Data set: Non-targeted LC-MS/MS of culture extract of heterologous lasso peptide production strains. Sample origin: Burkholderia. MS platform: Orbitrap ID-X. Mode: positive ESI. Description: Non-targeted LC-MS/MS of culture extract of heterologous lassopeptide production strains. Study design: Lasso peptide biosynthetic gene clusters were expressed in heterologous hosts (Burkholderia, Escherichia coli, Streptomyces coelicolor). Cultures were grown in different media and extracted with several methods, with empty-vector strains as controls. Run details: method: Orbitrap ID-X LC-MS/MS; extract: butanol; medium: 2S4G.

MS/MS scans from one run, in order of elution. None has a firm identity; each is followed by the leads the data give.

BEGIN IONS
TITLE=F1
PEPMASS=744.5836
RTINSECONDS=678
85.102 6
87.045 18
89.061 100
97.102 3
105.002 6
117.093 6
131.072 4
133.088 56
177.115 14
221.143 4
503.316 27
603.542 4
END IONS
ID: Best ion formula, uncertain: C38H82NO12+.

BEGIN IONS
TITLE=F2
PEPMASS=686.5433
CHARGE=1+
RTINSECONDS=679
87.044 17 C4H7O2+
89.060 100 C4H9O2+
101.060 5 C5H9O2+
103.039 6 C4H7O3+
117.091 7 C6H13O2+
119.071 3
131.071 4 C6H11O3+
133.086 57 C6H13O3+
177.113 14 C8H17O4+
221.140 5
371.230 4
459.283 11
557.393 4
686.544 12 C35H76NO11+ (precursor)
END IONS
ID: Likely formula C35H72O11 ([M+NH4]+, ion C35H76NO11+).
Candidates for C35H72O11 [M+NH4]+, with the chance of each: CCCCCCCCCCCCCCCOCCOCCOCCOCCOCCOCCOCCOCCOCCOCCO 33%; CCCCCCCCCCCCCC(C)OCCOCCOCCOCCOCCOCCOCCOCCOCCOCCO (in silico) 4%; something else 63%

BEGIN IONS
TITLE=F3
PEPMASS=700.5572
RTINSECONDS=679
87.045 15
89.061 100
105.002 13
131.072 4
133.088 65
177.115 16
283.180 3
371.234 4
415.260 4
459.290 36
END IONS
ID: Best ion formula, uncertain: C36H78NO11+.

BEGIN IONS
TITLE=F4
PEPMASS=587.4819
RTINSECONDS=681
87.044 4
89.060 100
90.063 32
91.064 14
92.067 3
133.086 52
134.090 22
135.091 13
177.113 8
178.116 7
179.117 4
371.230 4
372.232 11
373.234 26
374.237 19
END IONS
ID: Small ions: 133.086 C6H13O3+, 89.060 C4H9O2+. Possible markers: 133.086 (polyethylene glycol unit), 89.060 (polyethylene glycol unit).

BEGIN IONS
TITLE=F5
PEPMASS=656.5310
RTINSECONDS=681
87.044 15 C4H7O2+
89.059 100
133.085 64
177.112 16
221.139 3
283.176 4 C12H27O7+
327.201 4
371.228 6 C16H35O9+
415.254 46 C18H39O10+
656.530 21 C34H74NO10+ (precursor)
END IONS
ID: Likely formula C34H70O10 ([M+NH4]+, ion C34H74NO10+).
Candidates for C34H70O10 [M+NH4]+, with the chance of each: CCCCCCCCCCCCCCCCOCCOCCOCCOCCOCCOCCOCCOCCOCCO 36%; something else 64%

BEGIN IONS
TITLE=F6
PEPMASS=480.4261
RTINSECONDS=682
71.085 5 C5H11+
87.044 8 C4H7O2+
89.059 94
90.063 8
107.070 3
133.086 54
134.089 4
145.085 3
151.096 5 C6H15O4+
177.112 7
195.123 5 C8H19O5+
239.149 100 C10H23O6+
255.143 4
283.175 4
480.426 5 C26H58NO6+ (precursor)
END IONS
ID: [M+NH4]+ of C26H54O6; a weak lead is 2-[2-[2-[2-(2-hexadecoxyethoxy)ethoxy]ethoxy]ethoxy]ethanol, CCCCCCCCCCCCCCCCOCCOCCOCCOCCOCCO or something close to it. Class: Organooxygen compounds.
Candidates for C26H54O6 [M+NH4]+, with the chance of each: 2-[2-[2-[2-(2-hexadecoxyethoxy)ethoxy]ethoxy]ethoxy]ethanol, CCCCCCCCCCCCCCCCOCCOCCOCCOCCOCCO 54%; CCCCCCCCCCCCCCC(C)OCCOCCOCCOCCOCCO (in silico) 4%; something else 42%

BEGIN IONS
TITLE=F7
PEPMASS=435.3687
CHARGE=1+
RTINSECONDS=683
89.060 100
133.086 51
151.097 5 C6H15O4+
177.112 5
195.123 4
239.149 27 C10H23O6+
END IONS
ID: [M+H]+ of C24H50O6; a weak lead is CCCCCCCCCCCCCCOCCOCCOCCOCCOCCO or something close to it. Class: Organooxygen compounds.
Candidates for C24H50O6 [M+H]+, with the chance of each: CCCCCCCCCCCCCCOCCOCCOCCOCCOCCO 53%; CCCCCCCCCCCCC(C)OCCOCCOCCOCCOCCO (in silico) 3%; something else 44%

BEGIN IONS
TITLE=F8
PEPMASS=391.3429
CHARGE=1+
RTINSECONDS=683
71.085 5 C5H11+
85.101 3
89.059 100
107.070 4
133.086 35
151.096 7 C6H15O4+
177.112 6
195.123 40 C8H19O5+
END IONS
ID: [M+H]+ of C22H46O5; probably 2-[2-[2-(2-tetradecoxyethoxy)ethoxy]ethoxy]ethanol, CCCCCCCCCCCCCCOCCOCCOCCOCCO or a near isomer. Class: Organooxygen compounds.
Candidates for C22H46O5 [M+H]+, with the chance of each: 2-[2-[2-(2-tetradecoxyethoxy)ethoxy]ethoxy]ethanol, CCCCCCCCCCCCCCOCCOCCOCCOCCO 72%; something else 28%

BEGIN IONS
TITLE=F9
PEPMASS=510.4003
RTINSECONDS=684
71.085 6 C5H11+
85.101 5 C6H13+
87.044 16 C4H7O2+
89.059 100 C4H9O2+
97.101 3
103.039 48 C4H7O3+
103.075 10 C5H11O2+
131.070 8 C6H11O3+
133.086 51 C6H13O3+
147.101 4
175.096 4 C8H15O4+
177.112 15 C8H17O4+
195.123 4 C8H19O5+
211.205 7 C14H27O+
239.149 6 C10H23O6+
251.150 4 C11H23O6+
283.175 80 C12H27O7+
297.155 10 C12H25O8+
END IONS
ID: Likely formula C26H52O8 ([M+NH4]+, ion C26H56NO8+). Class: Carboxylic acids and derivatives.

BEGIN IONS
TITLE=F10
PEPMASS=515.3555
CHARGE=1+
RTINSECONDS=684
74.883 4
89.060 54 C4H9O2+
90.063 18
91.064 5
133.086 29 C6H13O3+
134.089 11
135.089 6
135.870 5
143.958 4
177.113 5
301.228 4
319.137 12 C12H24NaO8+
328.206 7
329.208 8
330.210 6
457.350 8 C24H50NaO6+
515.359 100 C26H52NaO8+ (precursor)
END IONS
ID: Best ion formula, uncertain: C26H52NaO8+.

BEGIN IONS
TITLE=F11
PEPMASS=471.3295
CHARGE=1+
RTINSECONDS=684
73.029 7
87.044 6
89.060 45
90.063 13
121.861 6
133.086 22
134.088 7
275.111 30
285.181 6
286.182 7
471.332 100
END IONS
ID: Small ions: 133.086 C6H13O3+, 89.060 C4H9O2+, 87.044 C4H7O2+, 73.029 C3H5O2+. Possible markers: 133.086 (polyethylene glycol unit), 89.060 (polyethylene glycol unit). Tentative formulas, best first: C24H48NaO7+ (61% of fragment height).

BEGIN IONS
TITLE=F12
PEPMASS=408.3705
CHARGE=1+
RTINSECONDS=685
89.060 100
107.070 5 C4H11O3+
133.086 43
151.097 8 C6H15O4+
177.113 8
195.123 95 C8H19O5+
END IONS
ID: [M+NH4]+ of C22H46O5; a weak lead is 2-[2-[2-(2-tetradecoxyethoxy)ethoxy]ethoxy]ethanol, CCCCCCCCCCCCCCOCCOCCOCCOCCO or something close to it. Class: Organooxygen compounds.
Candidates for C22H46O5 [M+NH4]+, with the chance of each: 2-[2-[2-(2-tetradecoxyethoxy)ethoxy]ethoxy]ethanol, CCCCCCCCCCCCCCOCCOCCOCCOCCO 65%; something else 35%

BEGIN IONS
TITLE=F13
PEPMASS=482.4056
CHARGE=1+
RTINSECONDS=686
89.060 100
133.086 56
177.112 12
195.123 5 C8H19O5+
239.149 5 C10H23O6+
283.176 59 C12H27O7+
END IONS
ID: Likely formula C25H52O7 ([M+NH4]+, ion C25H56NO7+). Class: Organooxygen compounds.
Candidates for C25H52O7 [M+NH4]+, with the chance of each: CCCCCCCCCCCCCOCCOCCOCCOCCOCCOCCO 27%; CCCCCCCCCCCC(C)OCCOCCOCCOCCOCCOCCO (in silico) 8%; something else 65%

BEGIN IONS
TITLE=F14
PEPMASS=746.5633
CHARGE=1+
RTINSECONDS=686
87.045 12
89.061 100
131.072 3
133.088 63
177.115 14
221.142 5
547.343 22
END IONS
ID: Best ion formula, uncertain: C37H80NO13+.

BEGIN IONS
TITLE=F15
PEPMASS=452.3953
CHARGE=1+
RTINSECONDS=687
89.060 100
133.086 65
151.096 6 C6H15O4+
177.112 8
195.123 7 C8H19O5+
239.149 81 C10H23O6+
END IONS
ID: [M+NH4]+ of C24H50O6; probably CCCCCCCCCCCCCCOCCOCCOCCOCCOCCO or a near isomer. Class: Organooxygen compounds.
Candidates for C24H50O6 [M+NH4]+, with the chance of each: CCCCCCCCCCCCCCOCCOCCOCCOCCOCCO 75%; something else 25%

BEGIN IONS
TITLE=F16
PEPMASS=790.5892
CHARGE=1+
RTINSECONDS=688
87.044 14 C4H7O2+
89.060 100 C4H9O2+
131.070 6 C6H11O3+
133.086 89 C6H13O3+
175.097 4 C8H15O4+
177.112 23 C8H17O4+
221.139 6 C10H21O5+
283.176 4
309.191 4
547.332 3
591.359 34 C26H55O14+
790.589 11 C39H84NO14+ (precursor)
END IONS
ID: Likely formula C39H80O14 ([M+NH4]+, ion C39H84NO14+). Class: Organooxygen compounds.
Candidates for C39H80O14 [M+NH4]+, with the chance of each: CCCCCCCCCCCCCOCCOCCOCCOCCOCCOCCOCCOCCOCCOCCOCCOCCOCCO 30%; CCCCCCCCCCCC(C)OCCOCCOCCOCCOCCOCCOCCOCCOCCOCCOCCOCCOCCO (in silico) 4%; CC(C)CCCCCCCCCCOCCOCCOCCOCCOCCOCCOCCOCCOCCOCCOCCOCCOCCO 4%; something else 62%

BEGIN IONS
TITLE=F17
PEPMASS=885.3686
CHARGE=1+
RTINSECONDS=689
91.054 26 C7H7+
119.085 100 C9H11+
209.012 3
226.882 3
238.978 3
367.971 4
377.056 12 C14H19O8P2+
425.454 3
450.060 4
571.166 20
611.199 5 C39H32O5P+
649.213 25
689.246 34 C45H38O5P+
729.277 8 C41H47O8P2+
767.291 39
807.322 30 C47H53O8P2+
885.374 53 C53H59O8P2+ (precursor)
END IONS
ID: Tentatively CC(C)(c1ccccc1)c1ccc(OP2(=O)OCC3(CO2)COP(=O)(Oc2ccc(C(C)(C)c4ccccc4)cc2C(C)(C)c2ccccc2)OC3)c(C(C)(C)c2ccccc2)c1 (C53H58O8P2, [M+H]+).
Candidates for C53H58O8P2 [M+H]+, with the chance of each: CC(C)(c1ccccc1)c1ccc(OP2(=O)OCC3(CO2)COP(=O)(Oc2ccc(C(C)(C)c4ccccc4)cc2C(C)(C)c2ccccc2)OC3)c(C(C)(C)c2ccccc2)c1 70%; something else 30%

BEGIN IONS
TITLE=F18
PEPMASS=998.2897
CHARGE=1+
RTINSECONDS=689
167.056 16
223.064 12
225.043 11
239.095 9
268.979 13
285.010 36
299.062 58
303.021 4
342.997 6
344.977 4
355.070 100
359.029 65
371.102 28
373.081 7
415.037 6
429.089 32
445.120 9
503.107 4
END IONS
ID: Reads as siloxane background ion.

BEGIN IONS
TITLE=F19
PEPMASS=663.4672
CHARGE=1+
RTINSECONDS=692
87.044 3
89.059 100 C4H9O2+
133.085 60 C6H13O3+
177.112 15 C8H17O4+
195.122 7 C8H19O5+
239.149 6 C10H23O6+
283.175 94 C12H27O7+
384.146 3
439.205 4
440.208 8
495.267 7
496.270 18
552.331 9
608.394 7
END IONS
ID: Best ion formula, uncertain: C33H68NaO11+. Class: Organooxygen compounds. This ion alone may not settle the call.

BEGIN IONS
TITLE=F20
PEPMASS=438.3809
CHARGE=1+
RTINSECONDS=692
89.060 100
133.086 59
151.097 6 C6H15O4+
177.112 7
195.123 6 C8H19O5+
239.149 64 C10H23O6+
END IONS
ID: Likely formula C23H48O6 ([M+NH4]+, ion C23H52NO6+). Class: Organooxygen compounds.
Candidates for C23H48O6 [M+NH4]+, with the chance of each: 2-[2-[2-[2-(2-tridecoxyethoxy)ethoxy]ethoxy]ethoxy]ethanol, CCCCCCCCCCCCCOCCOCCOCCOCCOCCO 20%; CCCCCCCCCCCC(C)OCCOCCOCCOCCOCCO (in silico) 11%; something else 69%

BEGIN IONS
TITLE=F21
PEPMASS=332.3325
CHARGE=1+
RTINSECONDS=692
91.054 100 C7H7+
240.269 28 C16H34N+
332.331 35 C23H42N+ (precursor)
END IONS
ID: [M]+ of C23H42N; probably Benzyl-dimethyl-tetradecylammonium, CCCCCCCCCCCCCC[N+](C)(C)Cc1ccccc1 or a near isomer. Class: Benzene and substituted derivatives.
Candidates for C23H42N [M]+, with the chance of each: Benzyl-dimethyl-tetradecylammonium, CCCCCCCCCCCCCC[N+](C)(C)Cc1ccccc1 81%; something else 19%

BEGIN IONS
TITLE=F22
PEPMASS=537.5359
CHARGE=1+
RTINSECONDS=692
254.248 3
281.296 33 C18H37N2+
282.280 100 C18H36NO+
299.307 32 C18H39N2O+
537.536 6 C34H69N2O2+ (precursor)
END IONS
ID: [M+H]+ of C34H68N2O2; probably N-[2-(hexadecanoylamino)ethyl]hexadecanamide, CCCCCCCCCCCCCCCC(=O)NCCNC(=O)CCCCCCCCCCCCCCC or a near isomer. Class: Fatty Acyls.
Candidates for C34H68N2O2 [M+H]+, with the chance of each: N-[2-(hexadecanoylamino)ethyl]hexadecanamide, CCCCCCCCCCCCCCCC(=O)NCCNC(=O)CCCCCCCCCCCCCCC 73%; 2-hexyl-N-[2-(2-hexyldecanoylamino)ethyl]decanamide, CCCCCCCCC(CCCCCC)C(=O)NCCNC(=O)C(CCCCCC)CCCCCCCC 4%; something else 23%

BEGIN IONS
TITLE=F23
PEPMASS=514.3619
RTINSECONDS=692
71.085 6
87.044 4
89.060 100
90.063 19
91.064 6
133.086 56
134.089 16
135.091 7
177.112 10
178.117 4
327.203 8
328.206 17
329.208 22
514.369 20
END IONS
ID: Small ions: 133.086 C6H13O3+, 89.060 C4H9O2+, 71.085 C5H11+. Possible markers: 133.086 (polyethylene glycol unit), 89.060 (polyethylene glycol unit).

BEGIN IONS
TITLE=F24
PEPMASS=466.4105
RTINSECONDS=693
71.086 17 C5H11+
75.044 4
85.101 4 C6H13+
87.045 9 C4H7O2+
89.060 100
95.086 4
103.040 9 C4H7O3+
131.071 4 C6H11O3+
133.087 62
151.098 10
177.114 5
195.124 4
207.125 6
211.208 7
225.135 28
239.151 46
253.131 5
337.261 9
END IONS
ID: [M+NH4]+ of C25H52O6; a weak lead is CCCCCCCCCCCCCCCOCCOCCOCCOCCOCCO or something close to it.
Candidates for C25H52O6 [M+NH4]+, with the chance of each: CCCCCCCCCCCCCCCOCCOCCOCCOCCOCCO 52%; something else 48%

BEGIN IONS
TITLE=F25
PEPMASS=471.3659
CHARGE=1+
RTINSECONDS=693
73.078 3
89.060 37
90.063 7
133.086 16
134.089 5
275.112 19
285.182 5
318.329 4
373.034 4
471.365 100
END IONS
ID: Likely formula C25H52O6 ([M+Na]+, ion C25H52NaO6+). This ion alone may not settle the call.
